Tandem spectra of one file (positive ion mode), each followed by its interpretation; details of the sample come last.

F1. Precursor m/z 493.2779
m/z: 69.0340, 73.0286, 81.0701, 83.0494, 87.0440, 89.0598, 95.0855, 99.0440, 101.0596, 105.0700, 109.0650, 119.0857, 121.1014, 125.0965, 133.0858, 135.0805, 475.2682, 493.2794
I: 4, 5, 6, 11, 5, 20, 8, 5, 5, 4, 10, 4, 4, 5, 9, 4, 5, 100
ion: C4H5O+, C3H5O2+, C6H9+, C5H7O+, C4H7O2+, C4H9O2+, C7H11+, C5H7O2+, C5H9O2+, C8H9+, C7H9O+, C9H11+, C9H13+, C8H13O+, C6H13O3+, C9H11O+, C25H40NaO7+ loss of H2O, precursor
Result: Best ion formula, uncertain: C25H42NaO8+. A better scan would help confirm this. Retention 3.9 min.
Structure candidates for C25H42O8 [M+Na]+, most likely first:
  ciguatoxin IJKLM ring fragment, CC1CC(CO)C(O)OC2CC3OC4C(C)C(C)C5(CCCO5)OC4C(O)C(C)C3OC2C1 (0.15)
  COC1C(C)OC(C)(CC(C)C=CC=C(C)C2OC(CC(=O)O)CC(O)C2(C)O)C(O)C1C (0.04)
  something else (0.81)

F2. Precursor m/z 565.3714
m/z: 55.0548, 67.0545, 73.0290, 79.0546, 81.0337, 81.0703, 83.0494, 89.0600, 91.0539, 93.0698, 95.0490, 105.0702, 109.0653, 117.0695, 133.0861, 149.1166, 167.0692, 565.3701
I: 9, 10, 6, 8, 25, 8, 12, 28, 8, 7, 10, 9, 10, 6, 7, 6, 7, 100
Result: By mass alone: 149.1166 C7H17O3+, 133.0861 C6H13O3+, 117.0695 C9H9+, 109.0653 C7H9O+, 105.0702 C8H9+, 93.0698 C7H9+, 91.0539 C7H7+, 89.0600 C4H9O2+, 83.0494 C5H7O+, 81.0703 C6H9+, 81.0337 C5H5O+, 79.0546 C6H7+, 73.0290 C3H5O2+, 67.0545 C5H7+, 55.0548 C4H7+. Candidate ion formulas, none certain: C32H53O8+ (92% of fragment height); C30H54NaO8+ (92% of fragment height). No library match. Retention 3.9 min.

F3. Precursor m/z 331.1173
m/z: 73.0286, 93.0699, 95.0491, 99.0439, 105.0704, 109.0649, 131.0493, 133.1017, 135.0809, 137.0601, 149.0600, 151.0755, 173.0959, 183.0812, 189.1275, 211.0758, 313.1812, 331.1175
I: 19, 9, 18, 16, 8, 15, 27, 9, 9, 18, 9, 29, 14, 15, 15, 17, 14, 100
ion: C3H5O2+, C7H9+, C6H7O+, C5H7O2+, C8H9+, C7H9O+, C9H7O+, C10H13+ loss of C8H6O6, C9H11O+ loss of C9H8O5, C8H9O2+ loss of C10H10O4, C9H9O2+ loss of C9H10O4, C9H11O2+ loss of C9H8O4, C12H13O+ loss of C6H6O5, C13H11O+ loss of C5H8O5, -, C14H11O2+ loss of C4H8O4, -, precursor
Result: Best ion formula, uncertain: C18H19O6+. Retention 3.9 min.

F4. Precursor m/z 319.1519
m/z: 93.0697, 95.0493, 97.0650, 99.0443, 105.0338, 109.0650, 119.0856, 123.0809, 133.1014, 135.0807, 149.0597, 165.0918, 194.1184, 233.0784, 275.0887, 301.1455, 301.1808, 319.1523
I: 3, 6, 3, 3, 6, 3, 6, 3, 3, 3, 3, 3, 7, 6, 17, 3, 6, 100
ion: C7H9+, C6H7O+, C6H9O+, C5H7O2+, C7H5O+, C7H9O+, C9H11+, C8H11O+ loss of C8H13NaO4, C10H13+ loss of C6H11NaO5, C9H11O+ loss of C7H13NaO4, C9H9O2+ loss of C7H15NaO3, C10H13O2+ loss of C6H11NaO3, -, C11H14NaO4+ loss of C5H10O, C13H16NaO5+ loss of C3H8, -, -, precursor
Result: C16H24NaO5+; most likely C16H24O5 as [M+Na]+. No structure assigned. Retention 3.9 min.

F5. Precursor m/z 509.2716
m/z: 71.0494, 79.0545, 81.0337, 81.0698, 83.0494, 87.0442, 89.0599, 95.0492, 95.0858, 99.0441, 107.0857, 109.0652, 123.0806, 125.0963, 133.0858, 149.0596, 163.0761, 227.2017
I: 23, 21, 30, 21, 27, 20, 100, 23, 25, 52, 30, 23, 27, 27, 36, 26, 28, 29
ion: C4H7O+, C6H7+, C5H5O+, C6H9+, C5H7O+, C4H7O2+, C4H9O2+, C6H7O+, C7H11+, C5H7O2+, C8H11+, C7H9O+, C8H11O+, C8H13O+, C6H13O3+, C9H9O2+, C10H11O2+, C14H27O2+
Result: Best ion formula, uncertain: C25H42NaO9+. Another ion of the same compound would help confirm this. Retention 3.9 min.

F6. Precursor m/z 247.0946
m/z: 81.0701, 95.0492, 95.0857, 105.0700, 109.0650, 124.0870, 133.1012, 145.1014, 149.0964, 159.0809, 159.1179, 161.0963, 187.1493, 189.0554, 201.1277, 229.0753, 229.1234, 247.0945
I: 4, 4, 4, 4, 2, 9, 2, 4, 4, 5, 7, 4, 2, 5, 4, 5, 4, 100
ion: C6H9+ loss of C6H7NaO4, C6H7O+ loss of C6H9NaO3, C7H11+ loss of C5H5NaO4, C8H9+ loss of C4H7NaO4, C7H9O+ loss of C5H7NaO3, -, C10H13+ loss of C2H3NaO4, C11H13+ loss of CH3NaO4, C10H13O+ loss of C2H3NaO3, C11H11O+ loss of CH5NaO3, -, C11H13O+ loss of CH3NaO3, -, -, -, -, -, precursor
Result: Best ion formula, uncertain: C12H16NaO4+. A better scan would help confirm this. Retention 3.9 min.

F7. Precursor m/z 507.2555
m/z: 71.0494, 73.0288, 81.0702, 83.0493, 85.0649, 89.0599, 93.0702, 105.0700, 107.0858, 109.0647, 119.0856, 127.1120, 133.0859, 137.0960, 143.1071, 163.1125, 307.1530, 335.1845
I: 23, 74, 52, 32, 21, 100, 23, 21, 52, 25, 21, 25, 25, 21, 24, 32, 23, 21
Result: By mass alone: 163.1125 C11H15O+, 143.1071 C8H15O2+, 133.0859 C6H13O3+, 127.1120 C8H15O+, 119.0856 C9H11+, 107.0858 C8H11+, 105.0700 C8H9+, 93.0702 C7H9+, 89.0599 C4H9O2+, 85.0649 C5H9O+, 83.0493 C5H7O+, 81.0702 C6H9+, 73.0288 C3H5O2+, 71.0494 C4H7O+. Candidate ion formulas, none certain: C22H39N2O11+ (96% of fragment height). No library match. Retention 3.9 min.

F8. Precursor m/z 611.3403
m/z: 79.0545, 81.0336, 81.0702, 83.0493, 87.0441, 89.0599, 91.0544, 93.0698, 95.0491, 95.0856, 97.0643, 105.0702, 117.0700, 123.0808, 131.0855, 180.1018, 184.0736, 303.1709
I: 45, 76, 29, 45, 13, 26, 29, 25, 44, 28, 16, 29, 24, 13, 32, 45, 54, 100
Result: By mass alone: 131.0855 C10H11+, 123.0808 C8H11O+, 117.0700 C9H9+, 105.0702 C8H9+, 95.0856 C7H11+, 95.0491 C6H7O+, 93.0698 C7H9+, 91.0544 C7H7+, 89.0599 C4H9O2+, 87.0441 C4H7O2+, 83.0493 C5H7O+, 81.0702 C6H9+, 81.0336 C5H5O+, 79.0545 C6H7+. No formula scored well. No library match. Retention 4.0 min.

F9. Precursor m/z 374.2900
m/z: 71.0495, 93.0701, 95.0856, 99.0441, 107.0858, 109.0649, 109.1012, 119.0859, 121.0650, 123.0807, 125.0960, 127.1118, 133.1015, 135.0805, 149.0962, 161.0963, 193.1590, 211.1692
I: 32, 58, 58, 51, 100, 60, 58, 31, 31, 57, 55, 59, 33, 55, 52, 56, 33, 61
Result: Candidate ion formulas, none certain: C20H40NO5+ (100% of fragment height). Under C20H40NO5+: assigned ions: 211.1692 C13H23O2+, 193.1590 C13H21O+, 161.0963 C11H13O+, 149.0962 C10H13O+, 135.0805 C9H11O+, 133.1015 C10H13+, 127.1118 C8H15O+, 125.0960 C8H13O+, 123.0807 C8H11O+, 121.0650 C8H9O+, 119.0859 C9H11+, 109.1012 C8H13+, 109.0649 C7H9O+, 107.0858 C8H11+, 99.0441 C5H7O2+, 95.0856 C7H11+, 93.0701 C7H9+, 71.0495 C4H7O+. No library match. Retention 4.0 min.

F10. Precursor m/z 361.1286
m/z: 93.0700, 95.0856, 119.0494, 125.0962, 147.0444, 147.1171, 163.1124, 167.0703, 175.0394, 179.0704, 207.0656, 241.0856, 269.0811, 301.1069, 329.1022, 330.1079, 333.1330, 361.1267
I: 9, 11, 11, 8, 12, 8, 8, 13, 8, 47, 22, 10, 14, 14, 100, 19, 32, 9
ion: C7H9+, C7H11+, C8H7O+, C8H13O+, C9H7O2+, C11H15+, C11H15O+ loss of C8H6O6, C9H11O3+ loss of C10H10O4, C10H7O3+ loss of C9H14O4, C10H11O3+ loss of C9H10O4, C11H11O4+ loss of C8H10O3, C15H13O3+ loss of C4H8O4, C16H13O4+ loss of C3H8O3, C17H17O5+ loss of C2H4O2, C18H17O6+ loss of CH4O, -, C18H21O6+ loss of CO, precursor
Result: C19H21O7+; most likely C19H20O7 as [M+H]+. No structure assigned. Retention 4.0 min.

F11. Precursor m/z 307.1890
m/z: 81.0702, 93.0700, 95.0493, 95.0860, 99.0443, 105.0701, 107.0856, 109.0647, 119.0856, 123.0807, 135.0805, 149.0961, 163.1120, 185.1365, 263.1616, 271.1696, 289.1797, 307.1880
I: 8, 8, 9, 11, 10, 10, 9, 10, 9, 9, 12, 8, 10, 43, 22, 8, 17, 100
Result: Neutral losses: H2O to 289.1797. By mass alone: 163.1120 C11H15O+, 135.0805 C9H11O+, 123.0807 C8H11O+, 119.0856 C9H11+, 107.0856 C8H11+, 105.0701 C8H9+, 99.0443 C5H7O2+, 95.0860 C7H11+, 95.0493 C6H7O+, 93.0700 C7H9+, 81.0702 C6H9+. No formula scored well. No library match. Retention 4.0 min.

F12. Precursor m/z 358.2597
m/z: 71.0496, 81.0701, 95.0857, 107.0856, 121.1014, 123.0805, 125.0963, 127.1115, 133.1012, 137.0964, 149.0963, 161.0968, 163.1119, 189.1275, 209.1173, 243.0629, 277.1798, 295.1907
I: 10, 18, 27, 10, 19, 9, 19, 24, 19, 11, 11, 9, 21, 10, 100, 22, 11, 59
ion: C4H7O+, C6H9+, C7H11+, C8H11+, C9H13+, C8H11O+, C8H13O+, C8H15O+, C10H13+, C9H13O+, C10H13O+, C11H13O+ loss of C8H23NO4, C11H15O+ loss of C8H21NO4, C13H17O+ loss of C6H19NO4, -, -, C17H25O3+ loss of C2H11NO2, C17H27O4+ loss of C2H9NO
Result: Best ion formula, uncertain: C19H36NO5+. Retention 4.0 min.

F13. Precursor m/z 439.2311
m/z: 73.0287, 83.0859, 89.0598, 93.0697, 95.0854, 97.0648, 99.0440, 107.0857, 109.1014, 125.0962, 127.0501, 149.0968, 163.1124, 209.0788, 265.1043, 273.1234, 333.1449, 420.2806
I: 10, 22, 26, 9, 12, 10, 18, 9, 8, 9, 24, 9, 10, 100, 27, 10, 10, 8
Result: By mass alone: 163.1124 C11H15O+, 149.0968 C10H13O+, 127.0501 C5H7N2O2+, 125.0962 C8H13O+, 109.1014 C8H13+, 107.0857 C8H11+, 97.0648 C6H9O+, 95.0854 C7H11+, 93.0697 C7H9+, 89.0598 C4H9O2+, 83.0859 C6H11+, 73.0287 C3H5O2+. No formula scored well. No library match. Retention 4.0 min.

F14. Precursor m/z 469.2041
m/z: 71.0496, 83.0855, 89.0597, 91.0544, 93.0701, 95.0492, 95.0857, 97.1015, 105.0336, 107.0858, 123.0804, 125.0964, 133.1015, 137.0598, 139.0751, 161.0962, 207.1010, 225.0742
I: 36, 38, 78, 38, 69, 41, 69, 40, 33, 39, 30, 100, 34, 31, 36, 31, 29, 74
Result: By mass alone: 133.1015 C10H13+, 125.0964 C8H13O+, 107.0858 C8H11+, 97.1015 C7H13+, 95.0857 C7H11+, 95.0492 C6H7O+, 93.0701 C7H9+, 91.0544 C7H7+, 89.0597 C4H9O2+, 83.0855 C6H11+, 71.0496 C4H7O+. Candidate ion formulas, none certain: C21H34NaO10+ (100% of fragment height). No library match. Retention 4.0 min.

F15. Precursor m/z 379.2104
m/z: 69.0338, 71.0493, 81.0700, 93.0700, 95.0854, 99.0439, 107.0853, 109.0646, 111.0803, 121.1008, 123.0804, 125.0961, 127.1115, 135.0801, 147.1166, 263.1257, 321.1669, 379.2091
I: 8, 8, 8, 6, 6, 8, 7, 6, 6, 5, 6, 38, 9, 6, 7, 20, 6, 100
ion: C4H5O+, C4H7O+, C6H9+, C7H9+, C7H11+, C5H7O2+, C8H11+, C7H9O+, C7H11O+, C9H13+, C8H11O+, C8H13O+, C8H15O+, C9H11O+, C11H15+, C13H20NaO4+ loss of C6H12O2, C16H26NaO5+ loss of C3H6O, precursor
Result: Best ion formula, uncertain: C19H32NaO6+. Another ion of the same compound would help confirm this. Retention 4.0 min.

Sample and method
Organism: Homo sapiens
Instrument: Q Exactive
Run details: swab type: S2; method: C18 RP-UHPLC Q Exactive positive; material: feces; extract: 50% methanol
Dataset: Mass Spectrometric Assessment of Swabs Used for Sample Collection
